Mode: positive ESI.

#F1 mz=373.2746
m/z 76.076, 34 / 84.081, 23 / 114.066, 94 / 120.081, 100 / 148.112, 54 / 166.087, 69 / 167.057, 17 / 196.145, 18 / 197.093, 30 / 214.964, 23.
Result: Small ions: 148.112 C10H14N+, 120.081 C8H10N+, 84.081 C5H10N+, 76.076 C3H10NO+. Commonly read as 120.081 (phenylalanine immonium), 84.081 (lysine or pipecolate immonium), though other structures fit. Elutes at 0.5 min.

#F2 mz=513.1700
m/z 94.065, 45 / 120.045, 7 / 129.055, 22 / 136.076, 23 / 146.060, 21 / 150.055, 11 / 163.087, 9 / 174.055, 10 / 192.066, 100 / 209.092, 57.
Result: Small ions: 94.065 C6H8N+. Tentative formulas, best first: C22H29N2O12+, score 0.12. Elutes at 0.7 min.

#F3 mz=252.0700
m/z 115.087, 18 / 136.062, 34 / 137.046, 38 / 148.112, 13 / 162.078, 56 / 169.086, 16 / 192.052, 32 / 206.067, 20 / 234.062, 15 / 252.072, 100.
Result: Small ions: 148.112 C10H14N+. Elutes at 0.8 min.

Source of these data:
Species: Homo sapiens
Instrument: Q Exactive
This injection: extract: methanol; method: C18 positive ESI, Q Exactive; material: urine; clinical group: healthy
Data set: Amerindians UrbanizationGradient
Tags: feces, urine, skin, urban
